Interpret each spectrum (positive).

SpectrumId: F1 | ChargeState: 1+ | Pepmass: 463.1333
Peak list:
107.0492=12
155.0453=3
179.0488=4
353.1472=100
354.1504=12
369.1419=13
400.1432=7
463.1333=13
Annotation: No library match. Tentative formulas, best first: C20H28N2NaO5S2+ (score 0.18, explains 97%). By mass alone: 107.0492 C7H7O+. It comes off at 265 s.

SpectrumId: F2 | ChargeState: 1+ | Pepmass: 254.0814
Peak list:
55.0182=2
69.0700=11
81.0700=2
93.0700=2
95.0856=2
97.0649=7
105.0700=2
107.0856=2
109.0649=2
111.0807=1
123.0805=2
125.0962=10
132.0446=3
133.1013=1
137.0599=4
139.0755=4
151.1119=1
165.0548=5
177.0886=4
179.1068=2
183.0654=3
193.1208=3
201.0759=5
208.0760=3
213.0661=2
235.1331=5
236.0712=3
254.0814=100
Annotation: Tentative composition C15H12NO3+. It comes off at 267 s.

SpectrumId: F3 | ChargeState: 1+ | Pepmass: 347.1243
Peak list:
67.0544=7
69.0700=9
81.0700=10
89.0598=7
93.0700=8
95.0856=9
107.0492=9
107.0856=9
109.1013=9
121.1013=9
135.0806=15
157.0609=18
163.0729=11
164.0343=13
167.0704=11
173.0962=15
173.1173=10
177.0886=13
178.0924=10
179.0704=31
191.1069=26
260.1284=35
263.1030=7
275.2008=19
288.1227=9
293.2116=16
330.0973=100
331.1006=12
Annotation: Tentative composition C17H19N2O6+. It comes off at 268 s.
Peak assignments: 330.0973 = C17H16NO6+ (loss of NH3) | 288.1227 = C16H18NO4+ (loss of CHNO2) | 263.1030 = C13H15N2O4+ (loss of C4H4O2) | 260.1284 = C15H18NO3+ (loss of C2HNO3) | 191.1069 = C12H15O2+ (loss of C5H4N2O4) | 179.0704 = C10H11O3+ (loss of C7H8N2O3) | 173.0962 = C12H13O+ (loss of C5H6N2O5) | 167.0704 = C9H11O3+ (loss of C8H8N2O3) | 164.0343 = C8H6NO3+ (loss of C9H13NO3) | 157.0609 = C6H9N2O3+ (loss of C11H10O3) | 135.0806 = C9H11O+ | 121.1013 = C9H13+ | 109.1013 = C8H13+ | 107.0856 = C8H11+ | 107.0492 = C7H7O+ | 95.0856 = C7H11+ | 93.0700 = C7H9+ | 89.0598 = C4H9O2+ | 81.0700 = C6H9+ | 69.0700 = C5H9+ | 67.0544 = C5H7+

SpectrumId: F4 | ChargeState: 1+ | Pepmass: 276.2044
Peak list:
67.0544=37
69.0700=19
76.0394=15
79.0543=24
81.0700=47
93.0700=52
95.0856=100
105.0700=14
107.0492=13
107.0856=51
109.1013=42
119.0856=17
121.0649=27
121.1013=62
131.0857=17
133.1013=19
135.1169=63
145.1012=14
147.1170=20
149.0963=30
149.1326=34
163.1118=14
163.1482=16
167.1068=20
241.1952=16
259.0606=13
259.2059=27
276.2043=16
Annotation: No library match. No confident formula. By mass alone: 163.1482 C12H19+, 149.1326 C11H17+, 135.1169 C10H15+, 121.1013 C9H13+, 109.1013 C8H13+, 107.0856 C8H11+, 95.0856 C7H11+, 93.0700 C7H9+, 81.0700 C6H9+, 79.0543 C6H7+, 76.0394 C2H6NO2+, 69.0700 C5H9+, 67.0544 C5H7+. It comes off at 270 s.

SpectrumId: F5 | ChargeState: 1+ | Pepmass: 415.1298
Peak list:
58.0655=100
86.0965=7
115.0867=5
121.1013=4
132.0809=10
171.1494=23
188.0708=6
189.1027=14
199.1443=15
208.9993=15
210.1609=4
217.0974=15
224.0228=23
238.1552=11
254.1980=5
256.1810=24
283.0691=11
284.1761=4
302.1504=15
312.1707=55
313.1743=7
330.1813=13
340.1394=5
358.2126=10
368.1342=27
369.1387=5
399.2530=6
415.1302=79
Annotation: Tentative composition C19H24N2NaO5S+. Another ion of the same compound would help confirm this. It comes off at 272 s.
Peak assignments: 415.1302 = precursor | 368.1342 = C18H21N2NaO5+• | 302.1504 = C18H22O4+• | 283.0691 = C13H12N2NaO4+ (loss of C6H12OS) | 208.9993 = C6H6N2NaO3S+ | 199.1443 = C10H19N2O2+ | 189.1027 = C11H13N2O+ | 171.1494 = C9H19N2O+ | 132.0809 = C9H10N+ | 121.1013 = C9H13+ | 115.0867 = C5H11N2O+ | 86.0965 = C5H12N+ | 58.0655 = C3H8N+

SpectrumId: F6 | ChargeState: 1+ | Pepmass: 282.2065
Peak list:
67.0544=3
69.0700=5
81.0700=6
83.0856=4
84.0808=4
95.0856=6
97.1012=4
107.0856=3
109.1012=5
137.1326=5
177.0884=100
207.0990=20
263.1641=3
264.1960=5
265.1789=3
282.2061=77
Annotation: Tentative composition C16H28NO3+. Another ion of the same compound would help confirm this. Some main peaks are unassigned, so the spectrum may be mixed. It comes off at 277 s.

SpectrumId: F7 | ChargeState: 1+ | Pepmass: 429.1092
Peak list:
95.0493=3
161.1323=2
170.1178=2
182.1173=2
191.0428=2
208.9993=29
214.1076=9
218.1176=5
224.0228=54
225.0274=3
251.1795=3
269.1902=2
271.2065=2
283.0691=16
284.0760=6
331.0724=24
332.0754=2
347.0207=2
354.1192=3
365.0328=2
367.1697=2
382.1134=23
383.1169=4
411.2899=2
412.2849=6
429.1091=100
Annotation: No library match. Tentative formulas, best first: C19H22N2NaO6S+ (score 0.23, explains 84%). By mass alone: 95.0493 C6H7O+. It comes off at 280 s.

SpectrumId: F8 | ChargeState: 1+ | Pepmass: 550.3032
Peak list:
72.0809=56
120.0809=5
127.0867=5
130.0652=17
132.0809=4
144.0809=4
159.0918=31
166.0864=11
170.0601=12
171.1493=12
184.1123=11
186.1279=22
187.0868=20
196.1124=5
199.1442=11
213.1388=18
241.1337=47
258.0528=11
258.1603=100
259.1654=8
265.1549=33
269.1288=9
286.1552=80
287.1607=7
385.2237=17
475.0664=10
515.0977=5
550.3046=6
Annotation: [M+H]+ of C30H39N5O5; a weak lead is Psegynamide A, CC(C)C(NC(=O)C(N)Cc1c[nH]c2ccccc12)C(=O)NC(C(=O)NC(Cc1ccccc1)C(=O)O)C(C)C or something close to it. Class: Polypeptides. It comes off at 280 s.
Chance of each structure for C30H39N5O5 [M+H]+: 0.55 Psegynamide A, CC(C)C(NC(=O)C(N)Cc1c[nH]c2ccccc12)C(=O)NC(C(=O)NC(Cc1ccccc1)C(=O)O)C(C)C | 0.03 CC(C)C(N)C(=O)NC(Cc1c[nH]c2ccccc12)C(=O)NC(C(=O)NC(Cc1ccccc1)C(=O)O)C(C)C (in silico) | 0.42 other
Peak assignments: 550.3046 = precursor | 385.2237 = C21H29N4O3+ (loss of C9H11NO2) | 286.1552 = C16H20N3O2+ | 269.1288 = C16H17N2O2+ | 265.1549 = C14H21N2O3+ | 258.1603 = C15H20N3O+ | 241.1337 = C15H17N2O+ | 213.1388 = C14H17N2+ | 199.1442 = C10H19N2O2+ | 196.1124 = C14H14N+ | 187.0868 = C11H11N2O+ | 186.1279 = C13H16N+ | 184.1123 = C13H14N+ | 171.1493 = C9H19N2O+ | 170.0601 = C11H8NO+ | 166.0864 = C9H12NO2+ | 159.0918 = C10H11N2+ | 144.0809 = C10H10N+ | 132.0809 = C9H10N+ | 130.0652 = C9H8N+ | 127.0867 = C6H11N2O+ | 120.0809 = C8H10N+ | 72.0809 = C4H10N+

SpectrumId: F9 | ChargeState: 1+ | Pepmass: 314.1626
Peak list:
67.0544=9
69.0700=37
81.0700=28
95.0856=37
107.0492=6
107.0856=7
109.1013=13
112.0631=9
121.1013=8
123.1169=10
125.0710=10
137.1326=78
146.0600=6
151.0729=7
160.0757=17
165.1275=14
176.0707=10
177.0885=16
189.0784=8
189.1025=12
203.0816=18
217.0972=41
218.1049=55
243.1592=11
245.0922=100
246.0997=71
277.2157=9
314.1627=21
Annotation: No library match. No confident formula. Precursor loses C5H8 to 246.0997. By mass alone: 165.1275 C11H17O+, 137.1326 C10H17+, 125.0710 C6H9N2O+, 123.1169 C9H15+, 121.1013 C9H13+, 109.1013 C8H13+, 107.0856 C8H11+, 107.0492 C7H7O+, 95.0856 C7H11+, 81.0700 C6H9+, 69.0700 C5H9+, 67.0544 C5H7+. It comes off at 282 s.

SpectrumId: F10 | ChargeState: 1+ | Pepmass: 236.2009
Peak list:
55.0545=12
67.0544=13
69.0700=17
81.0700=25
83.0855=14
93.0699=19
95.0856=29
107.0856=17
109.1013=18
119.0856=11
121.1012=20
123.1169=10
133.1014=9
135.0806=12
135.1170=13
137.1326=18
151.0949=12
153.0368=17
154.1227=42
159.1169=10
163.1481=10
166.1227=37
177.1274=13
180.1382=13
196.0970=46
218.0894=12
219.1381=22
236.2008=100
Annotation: Tentative composition C15H26NO+. It comes off at 286 s.
Peak assignments: 236.2008 = precursor | 180.1382 = C11H18NO+ (loss of C4H8) | 177.1274 = C12H17O+ (loss of C3H9N) | 166.1227 = C10H16NO+ (loss of C5H10) | 163.1481 = C12H19+ (loss of C3H7NO) | 159.1169 = C12H15+ (loss of C3H11NO) | 154.1227 = C9H16NO+ (loss of C6H10) | 137.1326 = C10H17+ (loss of C5H9NO) | 135.1170 = C10H15+ (loss of C5H11NO) | 135.0806 = C9H11O+ (loss of C6H15N) | 133.1014 = C10H13+ (loss of C5H13NO) | 123.1169 = C9H15+ (loss of C6H11NO) | 121.1012 = C9H13+ (loss of C6H13NO) | 119.0856 = C9H11+ (loss of C6H15NO) | 109.1013 = C8H13+ (loss of C7H13NO) | 107.0856 = C8H11+ (loss of C7H15NO) | 95.0856 = C7H11+ (loss of C8H15NO) | 93.0699 = C7H9+ (loss of C8H17NO) | 83.0855 = C6H11+ (loss of C9H15NO) | 81.0700 = C6H9+ (loss of C9H17NO) | 69.0700 = C5H9+ (loss of C10H17NO) | 67.0544 = C5H7+ (loss of C10H19NO) | 55.0545 = C4H7+ (loss of C11H19NO)

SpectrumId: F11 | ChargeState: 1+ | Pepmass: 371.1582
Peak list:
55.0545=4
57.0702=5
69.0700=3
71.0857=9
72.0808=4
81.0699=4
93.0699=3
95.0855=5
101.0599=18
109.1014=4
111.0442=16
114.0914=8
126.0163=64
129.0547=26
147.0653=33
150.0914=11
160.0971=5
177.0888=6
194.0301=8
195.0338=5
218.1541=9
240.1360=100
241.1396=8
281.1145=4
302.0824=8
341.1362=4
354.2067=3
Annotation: Tentative composition C18H24N2NaO5+. It comes off at 292 s.
Peak assignments: 240.1360 = C14H19NNaO+ (loss of C4H5NO4) | 218.1541 = C14H20NO+ (loss of C4H4NNaO4) | 177.0888 = C9H14NaO2+ (loss of C9H10N2O3) | 160.0971 = C7H14NO3+ | 150.0914 = C9H12NO+ | 147.0653 = C6H11O4+ | 129.0547 = C6H9O3+ | 126.0163 = C3H5NNaO3+ | 114.0914 = C6H12NO+ | 111.0442 = C6H7O2+ | 101.0599 = C5H9O2+ | 95.0855 = C7H11+ | 81.0699 = C6H9+ | 71.0857 = C5H11+ | 57.0702 = C4H9+

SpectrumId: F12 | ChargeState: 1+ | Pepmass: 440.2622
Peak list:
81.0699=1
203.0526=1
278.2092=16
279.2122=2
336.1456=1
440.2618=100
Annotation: Tentative composition C21H39NNaO7+. It comes off at 292 s.
Peak assignments: 440.2618 = precursor | 278.2092 = C15H29NNaO2+ (loss of C6H10O5)

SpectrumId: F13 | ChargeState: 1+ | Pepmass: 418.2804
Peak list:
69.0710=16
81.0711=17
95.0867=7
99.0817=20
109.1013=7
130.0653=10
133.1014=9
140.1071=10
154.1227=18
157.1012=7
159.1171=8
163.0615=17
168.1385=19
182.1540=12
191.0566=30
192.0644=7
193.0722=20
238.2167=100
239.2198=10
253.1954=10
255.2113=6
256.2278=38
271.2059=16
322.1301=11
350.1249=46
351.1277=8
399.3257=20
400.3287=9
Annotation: Tentative composition C21H40NO7+. It comes off at 292 s.
Peak assignments: 271.2059 = C19H27O+ (loss of C2H13NO6) | 256.2278 = C15H30NO2+ (loss of C6H10O5) | 255.2113 = C19H27+ (loss of C2H13NO7) | 253.1954 = C19H25+ (loss of C2H15NO7) | 238.2167 = C15H28NO+ (loss of C6H12O6) | 182.1540 = C11H20NO+ | 168.1385 = C10H18NO+ | 159.1171 = C12H15+ | 157.1012 = C12H13+ | 154.1227 = C9H16NO+ | 140.1071 = C8H14NO+ | 133.1014 = C10H13+ | 130.0653 = C9H8N+ | 109.1013 = C8H13+

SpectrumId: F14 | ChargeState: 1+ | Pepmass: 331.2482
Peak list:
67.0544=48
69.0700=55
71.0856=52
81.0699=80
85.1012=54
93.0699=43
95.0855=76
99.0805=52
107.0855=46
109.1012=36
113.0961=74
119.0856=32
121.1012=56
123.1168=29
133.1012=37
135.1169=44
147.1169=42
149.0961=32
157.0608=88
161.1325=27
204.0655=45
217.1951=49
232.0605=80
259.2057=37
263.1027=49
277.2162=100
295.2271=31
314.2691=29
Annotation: Tentative composition C18H35O5+. It comes off at 294 s.
Peak assignments: 295.2271 = C18H31O3+ (loss of 2 H2O) | 277.2162 = C18H29O2+ (loss of 3 H2O) | 259.2057 = C18H27O+ (loss of H8O4) | 217.1951 = C16H25+ (loss of C2H10O5) | 161.1325 = C12H17+ (loss of C6H18O5) | 149.0961 = C10H13O+ (loss of C8H22O4) | 147.1169 = C11H15+ (loss of C7H20O5) | 135.1169 = C10H15+ (loss of C8H20O5) | 133.1012 = C10H13+ (loss of C8H22O5) | 123.1168 = C9H15+ | 121.1012 = C9H13+ | 119.0856 = C9H11+ | 113.0961 = C7H13O+ | 109.1012 = C8H13+ | 107.0855 = C8H11+ | 99.0805 = C6H11O+ | 95.0855 = C7H11+ | 93.0699 = C7H9+ | 85.1012 = C6H13+ | 81.0699 = C6H9+ | 71.0856 = C5H11+ | 69.0700 = C5H9+ | 67.0544 = C5H7+

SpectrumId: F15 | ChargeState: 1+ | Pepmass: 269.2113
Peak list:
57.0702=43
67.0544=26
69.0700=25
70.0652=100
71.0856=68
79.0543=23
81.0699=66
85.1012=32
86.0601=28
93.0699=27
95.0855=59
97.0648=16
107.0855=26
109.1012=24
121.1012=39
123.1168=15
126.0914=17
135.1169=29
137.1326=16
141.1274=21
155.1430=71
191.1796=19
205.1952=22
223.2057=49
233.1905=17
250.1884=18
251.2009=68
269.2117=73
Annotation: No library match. No confident formula. Precursor loses H2O to 251.2009, 2 H2O to 233.1905, CH2O2 to 223.2057, CH2O2 + H2O to 205.1952. By mass alone: 155.1430 C10H19O+, 141.1274 C9H17O+, 137.1326 C10H17+, 135.1169 C10H15+, 123.1168 C9H15+, 121.1012 C9H13+, 109.1012 C8H13+, 107.0855 C8H11+, 97.0648 C6H9O+, 95.0855 C7H11+, 93.0699 C7H9+, 85.1012 C6H13+, 81.0699 C6H9+, 79.0543 C6H7+, 71.0856 C5H11+, 69.0700 C5H9+, 67.0544 C5H7+, 57.0702 C4H9+. It comes off at 295 s.

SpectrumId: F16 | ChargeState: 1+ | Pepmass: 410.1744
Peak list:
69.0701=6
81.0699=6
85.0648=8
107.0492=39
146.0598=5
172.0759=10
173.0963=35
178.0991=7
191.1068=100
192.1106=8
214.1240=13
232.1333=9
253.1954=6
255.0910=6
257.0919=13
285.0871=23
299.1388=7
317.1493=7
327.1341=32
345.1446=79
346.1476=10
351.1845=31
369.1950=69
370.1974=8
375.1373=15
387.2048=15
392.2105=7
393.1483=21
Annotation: Tentative composition C19H28N3O5S+. It comes off at 302 s.
Peak assignments: 393.1483 = C19H25N2O5S+ (loss of NH3) | 375.1373 = C19H23N2O4S+ (loss of H2O + NH3) | 345.1446 = C18H21N2O5+ (loss of CH7NS) | 327.1341 = C18H19N2O4+ (loss of CH9NOS) | 317.1493 = C17H21N2O4+ (loss of C2H7NOS) | 299.1388 = C17H19N2O3+ (loss of C2H9NO2S) | 257.0919 = C14H13N2O3+ (loss of C5H15NO2S) | 232.1333 = C14H18NO2+ (loss of C5H10N2O3S) | 191.1068 = C12H15O2+ | 173.0963 = C12H13O+ | 172.0759 = C11H10NO+ | 146.0598 = C9H8NO+ | 107.0492 = C7H7O+ | 85.0648 = C5H9O+ | 81.0699 = C6H9+ | 69.0701 = C5H9+

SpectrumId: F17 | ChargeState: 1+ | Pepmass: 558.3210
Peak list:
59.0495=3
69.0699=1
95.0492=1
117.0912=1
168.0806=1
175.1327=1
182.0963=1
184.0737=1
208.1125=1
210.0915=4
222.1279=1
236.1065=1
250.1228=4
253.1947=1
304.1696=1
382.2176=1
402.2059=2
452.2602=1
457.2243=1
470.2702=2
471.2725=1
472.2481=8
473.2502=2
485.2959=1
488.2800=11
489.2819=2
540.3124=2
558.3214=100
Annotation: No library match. Tentative formulas, best first: C35H44NO5+ (score 0.80, explains 82%). Assuming C35H44NO5+: fragments: 540.3124 C35H42NO4+, 488.2800 C31H38NO4+, 472.2481 C30H34NO4+, 470.2702 C31H36NO3+, 402.2059 C26H28NO3+, 382.2176 C27H28NO+, 304.1696 C21H22NO+, 253.1947 C19H25+, 250.1228 C17H16NO+, 236.1065 C16H14NO+, 222.1279 C16H16N+, 210.0915 C14H12NO+, 208.1125 C15H14N+, 182.0963 C13H12N+, 175.1327 C9H19O3+, 168.0806 C12H10N+, 117.0912 C6H13O2+, 95.0492 C6H7O+, 69.0699 C5H9+, 59.0495 C3H7O+. It comes off at 309 s.

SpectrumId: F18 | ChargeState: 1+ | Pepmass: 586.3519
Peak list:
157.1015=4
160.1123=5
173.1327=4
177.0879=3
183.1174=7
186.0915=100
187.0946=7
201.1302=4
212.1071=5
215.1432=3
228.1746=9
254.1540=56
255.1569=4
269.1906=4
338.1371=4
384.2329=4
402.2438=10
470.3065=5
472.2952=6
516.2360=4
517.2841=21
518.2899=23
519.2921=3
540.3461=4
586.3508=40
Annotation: Tentative composition C37H48NO5+. Another ion of the same compound would help confirm this. It comes off at 310 s.
Peak assignments: 586.3508 = precursor | 540.3461 = C36H46NO3+ (loss of CH2O2) | 518.2899 = C32H40NO5+ (loss of C5H8) | 517.2841 = C32H39NO5+• | 470.3065 = C32H40NO2+ (loss of C5H8O3) | 402.2438 = C27H32NO2+ (loss of C10H16O3) | 254.1540 = C17H20NO+ | 228.1746 = C16H22N+ | 212.1071 = C14H14NO+ | 186.0915 = C12H12NO+ | 183.1174 = C14H15+ | 160.1123 = C11H14N+ | 157.1015 = C12H13+

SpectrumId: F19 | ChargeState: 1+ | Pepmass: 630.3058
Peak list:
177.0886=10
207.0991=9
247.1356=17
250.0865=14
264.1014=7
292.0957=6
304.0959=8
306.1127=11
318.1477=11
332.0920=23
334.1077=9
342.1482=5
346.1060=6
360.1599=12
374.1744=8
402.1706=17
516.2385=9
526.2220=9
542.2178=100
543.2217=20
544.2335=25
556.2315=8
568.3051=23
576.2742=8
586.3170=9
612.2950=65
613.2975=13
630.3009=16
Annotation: Tentative composition C37H44NO8+. It comes off at 311 s.
Peak assignments: 630.3009 = precursor | 612.2950 = C37H42NO7+ (loss of H2O) | 586.3170 = C36H44NO6+ (loss of CO2) | 576.2742 = C37H38NO5+ (loss of 3 H2O) | 568.3051 = C36H42NO5+ (loss of CH2O3) | 556.2315 = C33H34NO7+ (loss of C4H10O) | 544.2335 = C32H34NO7+ (loss of C5H10O) | 542.2178 = C32H32NO7+ (loss of C5H12O) | 526.2220 = C32H32NO6+ (loss of C5H12O2) | 516.2385 = C31H34NO6+ (loss of C6H10O2) | 402.1706 = C25H24NO4+ | 374.1744 = C24H24NO3+ | 360.1599 = C23H22NO3+ | 342.1482 = C23H20NO2+ | 334.1077 = C20H16NO4+ | 332.0920 = C20H14NO4+ | 306.1127 = C19H16NO3+ | 264.1014 = C17H14NO2+ | 250.0865 = C16H12NO2+ | 247.1356 = C18H17N+•

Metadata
Species named by the depositors: Alternaria
MS platform: Q Exactive
Preparation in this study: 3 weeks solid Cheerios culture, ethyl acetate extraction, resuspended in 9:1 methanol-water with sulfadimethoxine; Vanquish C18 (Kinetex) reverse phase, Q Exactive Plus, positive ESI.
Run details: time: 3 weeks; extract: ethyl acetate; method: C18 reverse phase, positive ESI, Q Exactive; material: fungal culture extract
Title: Chemical and Genetic Fungal Diversity
